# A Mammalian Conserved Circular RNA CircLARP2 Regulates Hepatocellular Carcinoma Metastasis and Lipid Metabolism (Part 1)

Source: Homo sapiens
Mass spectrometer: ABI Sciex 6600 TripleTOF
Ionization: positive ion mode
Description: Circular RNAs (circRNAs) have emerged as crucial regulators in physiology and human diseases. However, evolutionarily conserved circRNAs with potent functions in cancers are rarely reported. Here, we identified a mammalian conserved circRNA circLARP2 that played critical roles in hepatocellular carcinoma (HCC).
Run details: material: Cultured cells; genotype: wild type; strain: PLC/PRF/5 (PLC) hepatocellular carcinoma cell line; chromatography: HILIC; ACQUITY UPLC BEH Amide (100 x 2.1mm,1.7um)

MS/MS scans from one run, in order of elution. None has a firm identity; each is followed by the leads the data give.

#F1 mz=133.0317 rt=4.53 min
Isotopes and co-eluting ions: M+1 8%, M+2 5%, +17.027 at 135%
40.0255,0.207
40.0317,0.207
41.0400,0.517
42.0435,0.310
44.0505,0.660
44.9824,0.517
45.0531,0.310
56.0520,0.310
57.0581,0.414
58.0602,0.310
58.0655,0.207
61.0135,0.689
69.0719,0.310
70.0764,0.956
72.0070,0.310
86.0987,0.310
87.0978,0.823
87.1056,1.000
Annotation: Ion formula C5H9O2S+; adduct and structure open. A better scan would help confirm this. Much of the strong signal is not assigned to this ion.

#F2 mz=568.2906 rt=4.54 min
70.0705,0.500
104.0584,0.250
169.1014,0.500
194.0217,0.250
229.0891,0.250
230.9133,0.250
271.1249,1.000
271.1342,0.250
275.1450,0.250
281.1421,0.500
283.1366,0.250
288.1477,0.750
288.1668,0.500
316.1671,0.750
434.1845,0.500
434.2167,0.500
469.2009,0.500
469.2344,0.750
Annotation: Fragments with one fitting formula: 169.1014 C13H13+. Formula: undetermined. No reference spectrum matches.

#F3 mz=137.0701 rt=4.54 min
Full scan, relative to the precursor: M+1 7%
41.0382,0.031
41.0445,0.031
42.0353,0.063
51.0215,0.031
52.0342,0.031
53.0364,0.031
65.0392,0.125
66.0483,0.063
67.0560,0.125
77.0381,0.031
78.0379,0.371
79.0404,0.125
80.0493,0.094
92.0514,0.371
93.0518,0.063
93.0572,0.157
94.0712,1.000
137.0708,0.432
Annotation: Ion formula C7H9N2O+; adduct and structure open. Much of the strong signal is not assigned to this ion.

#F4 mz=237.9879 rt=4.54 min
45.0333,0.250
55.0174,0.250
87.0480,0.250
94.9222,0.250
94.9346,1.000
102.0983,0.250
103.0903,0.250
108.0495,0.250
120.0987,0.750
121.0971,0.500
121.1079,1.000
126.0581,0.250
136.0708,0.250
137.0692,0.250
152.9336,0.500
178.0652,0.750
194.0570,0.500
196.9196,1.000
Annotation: Formula: undetermined. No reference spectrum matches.

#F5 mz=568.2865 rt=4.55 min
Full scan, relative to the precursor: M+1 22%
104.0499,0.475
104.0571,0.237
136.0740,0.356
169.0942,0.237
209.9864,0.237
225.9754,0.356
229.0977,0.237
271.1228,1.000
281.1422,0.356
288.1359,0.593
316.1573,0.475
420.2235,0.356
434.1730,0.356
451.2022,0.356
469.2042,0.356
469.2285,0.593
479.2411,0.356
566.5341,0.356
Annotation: Fragments with one fitting formula: 104.0499 C7H6N+. Formula: undetermined. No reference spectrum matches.

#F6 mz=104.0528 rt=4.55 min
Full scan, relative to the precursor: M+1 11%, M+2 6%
42.0362,0.192
43.0140,0.192
43.0315,0.384
44.0496,0.959 [C2H6N+ loss of C2H4S]
45.0333,0.575
45.0522,0.192
45.9860,0.384
56.0478,0.192
58.0645,0.959 [C3H8N+ loss of CH2S]
59.0722,0.192
60.0819,0.959 [C3H10N+ loss of CS]
61.0146,1.000
62.0596,0.192
69.0474,0.384
Annotation: Ion formula probably C4H10NS+. The call may need more than this one scan. Estimated probability 0.84.
Structure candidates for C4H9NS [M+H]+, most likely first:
Thiomorpholine, C1CSCCN1 0.23
2-methyl-1,3-thiazolidine, CC1NCCS1 0.03
other 0.74

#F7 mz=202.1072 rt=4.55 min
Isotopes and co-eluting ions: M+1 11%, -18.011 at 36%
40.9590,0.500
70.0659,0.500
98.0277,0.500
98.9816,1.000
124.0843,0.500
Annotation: Ion formula probably C9H16NO4+. A better scan would help confirm this. Much of the strong signal is not assigned to this ion.

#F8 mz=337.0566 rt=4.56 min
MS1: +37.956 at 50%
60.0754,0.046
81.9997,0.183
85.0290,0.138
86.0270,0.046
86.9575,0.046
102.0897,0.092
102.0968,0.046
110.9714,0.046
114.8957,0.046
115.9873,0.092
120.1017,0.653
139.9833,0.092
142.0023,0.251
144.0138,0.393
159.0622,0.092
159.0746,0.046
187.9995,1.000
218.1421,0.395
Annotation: Fragments with one fitting formula: 120.1017 C5H14NO2+, 85.0290 C4H5O2+. Formula: undetermined. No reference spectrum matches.

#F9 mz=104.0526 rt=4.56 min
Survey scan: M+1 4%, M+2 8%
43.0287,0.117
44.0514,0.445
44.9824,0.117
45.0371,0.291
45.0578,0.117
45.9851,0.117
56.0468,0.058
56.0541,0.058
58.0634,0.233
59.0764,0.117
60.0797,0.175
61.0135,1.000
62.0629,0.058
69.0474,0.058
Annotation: Ion formula probably C4H10NS+. The call may need more than this one scan. Much of the strong signal is not assigned to this ion.

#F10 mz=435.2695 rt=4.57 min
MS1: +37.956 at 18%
60.0808,0.036
70.0635,0.036
85.0289,0.145 [C4H5O2+]
114.8881,0.036
149.9299,0.036
153.0952,0.145
153.1109,0.036
159.0656,0.145 [C7H11O4+]
159.0780,0.036
187.0834,0.036
197.0852,0.036
201.1042,0.199
201.1162,0.036
207.0663,0.036
218.1378,1.000 [C10H20NO4+]
229.0891,0.072
285.9454,0.072
362.0224,0.384
Annotation: Ion formula C20H39N2O8+; adduct and structure open. A better scan would help confirm this. Estimated probability 0.96.

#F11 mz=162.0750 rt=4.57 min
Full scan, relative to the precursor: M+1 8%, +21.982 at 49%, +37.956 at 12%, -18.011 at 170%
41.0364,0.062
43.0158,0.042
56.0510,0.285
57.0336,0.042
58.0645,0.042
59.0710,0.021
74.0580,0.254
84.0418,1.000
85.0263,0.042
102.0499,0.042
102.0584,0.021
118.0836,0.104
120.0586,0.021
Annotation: Ion formula C6H12NO4+; adduct and structure open. A better scan would help confirm this.

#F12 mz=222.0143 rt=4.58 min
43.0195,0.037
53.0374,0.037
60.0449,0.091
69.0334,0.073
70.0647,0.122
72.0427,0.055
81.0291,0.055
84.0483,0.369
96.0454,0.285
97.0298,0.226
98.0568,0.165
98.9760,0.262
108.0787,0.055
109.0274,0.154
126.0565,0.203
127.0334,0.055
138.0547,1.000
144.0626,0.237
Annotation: Fragments with one fitting formula: 70.0647 C4H8N+. Formula: undetermined. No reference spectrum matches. The spectrum may be mixed.

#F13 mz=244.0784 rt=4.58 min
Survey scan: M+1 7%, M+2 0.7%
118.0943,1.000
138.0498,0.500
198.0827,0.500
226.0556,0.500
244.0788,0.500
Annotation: Ion formula C8H15NNaO6+; adduct and structure open. This ion alone may not settle the call. Much of the strong signal is not assigned to this ion.

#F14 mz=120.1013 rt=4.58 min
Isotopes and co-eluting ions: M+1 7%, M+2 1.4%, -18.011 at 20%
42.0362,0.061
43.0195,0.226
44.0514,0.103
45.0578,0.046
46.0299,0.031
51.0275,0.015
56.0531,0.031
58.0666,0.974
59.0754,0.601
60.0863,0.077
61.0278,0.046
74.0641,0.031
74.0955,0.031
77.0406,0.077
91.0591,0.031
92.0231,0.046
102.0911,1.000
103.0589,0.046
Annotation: Ion formula C5H14NO2+; adduct and structure open. A better scan would help confirm this.

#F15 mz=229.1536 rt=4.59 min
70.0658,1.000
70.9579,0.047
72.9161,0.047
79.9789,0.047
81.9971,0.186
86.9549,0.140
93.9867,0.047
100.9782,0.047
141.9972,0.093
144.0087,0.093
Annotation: Fragments with one fitting formula: 70.0658 C4H8N+. Candidate ion formulas, none certain: C11H21N2O3+, score 0.12. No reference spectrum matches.

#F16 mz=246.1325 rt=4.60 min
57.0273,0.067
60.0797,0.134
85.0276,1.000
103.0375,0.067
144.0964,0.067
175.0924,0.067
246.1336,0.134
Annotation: Candidate ion formulas, none certain: C11H20NO5+, score 0.63. If C11H20NO5+: peaks explained: 103.0375 C4H7O3+, 85.0276 C4H5O2+, 60.0797 C3H10N+. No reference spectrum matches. The spectrum may be mixed.

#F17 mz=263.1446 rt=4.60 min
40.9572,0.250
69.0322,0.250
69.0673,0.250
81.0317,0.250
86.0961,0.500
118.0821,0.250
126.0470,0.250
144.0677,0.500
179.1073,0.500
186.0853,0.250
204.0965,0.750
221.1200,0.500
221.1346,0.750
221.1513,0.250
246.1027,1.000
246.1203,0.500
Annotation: Mass differences fit C2H2O to 221.1346. Formula: undetermined. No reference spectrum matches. The spectrum may be mixed.

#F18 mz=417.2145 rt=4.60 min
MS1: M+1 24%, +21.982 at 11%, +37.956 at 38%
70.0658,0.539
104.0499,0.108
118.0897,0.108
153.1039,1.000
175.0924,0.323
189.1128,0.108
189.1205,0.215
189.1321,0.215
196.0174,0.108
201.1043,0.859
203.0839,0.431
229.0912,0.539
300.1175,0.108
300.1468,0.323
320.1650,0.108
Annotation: Fragments with one fitting formula: 104.0499 C7H6N+, 70.0658 C4H8N+. Formula: undetermined. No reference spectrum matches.

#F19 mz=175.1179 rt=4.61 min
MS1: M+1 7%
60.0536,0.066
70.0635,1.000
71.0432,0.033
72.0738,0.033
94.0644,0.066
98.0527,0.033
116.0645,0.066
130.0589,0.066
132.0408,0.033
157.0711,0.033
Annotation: [M+H]+ of C6H14N4O2; best candidate, uncertain: Arginine, NC(N)=NCCCC(N)C(=O)O. Much of the strong signal is not assigned to this ion.

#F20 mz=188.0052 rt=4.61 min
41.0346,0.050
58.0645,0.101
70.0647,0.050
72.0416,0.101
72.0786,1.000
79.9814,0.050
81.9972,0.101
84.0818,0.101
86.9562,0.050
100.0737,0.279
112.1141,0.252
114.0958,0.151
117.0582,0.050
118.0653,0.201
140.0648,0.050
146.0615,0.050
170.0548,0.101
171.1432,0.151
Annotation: Formula: undetermined. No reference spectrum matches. The spectrum may be mixed.

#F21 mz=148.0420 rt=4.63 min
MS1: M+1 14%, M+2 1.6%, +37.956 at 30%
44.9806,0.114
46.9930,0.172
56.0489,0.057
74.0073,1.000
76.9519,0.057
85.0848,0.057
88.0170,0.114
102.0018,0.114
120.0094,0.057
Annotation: Ion formula probably C5H10NO2S+. The call may need more than this one scan.

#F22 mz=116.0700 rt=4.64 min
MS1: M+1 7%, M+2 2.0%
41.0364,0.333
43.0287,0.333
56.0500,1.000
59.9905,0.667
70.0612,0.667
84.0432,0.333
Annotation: C5H10NO2+; most likely C5H9NO2 as [M+H]+. No structure assigned.

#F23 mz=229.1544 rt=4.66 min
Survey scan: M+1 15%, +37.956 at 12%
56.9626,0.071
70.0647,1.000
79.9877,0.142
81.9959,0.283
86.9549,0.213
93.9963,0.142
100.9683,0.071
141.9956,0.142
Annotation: Fragments with one fitting formula: 70.0647 C4H8N+. Candidate ion formulas, none certain: C11H21N2O3+, score 0.25. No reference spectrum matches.

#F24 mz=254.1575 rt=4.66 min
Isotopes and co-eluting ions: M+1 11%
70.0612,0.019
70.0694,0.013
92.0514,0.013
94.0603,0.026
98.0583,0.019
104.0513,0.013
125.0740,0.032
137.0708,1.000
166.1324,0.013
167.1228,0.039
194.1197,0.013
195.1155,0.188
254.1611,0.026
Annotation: Ion formula probably C10H24NO6+. The call may need more than this one scan. Much of the strong signal is not assigned to this ion.

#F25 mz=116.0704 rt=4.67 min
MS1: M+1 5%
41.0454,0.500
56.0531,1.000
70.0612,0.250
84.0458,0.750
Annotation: Ion formula probably C5H10NO2+. Much of the strong signal is not assigned to this ion.
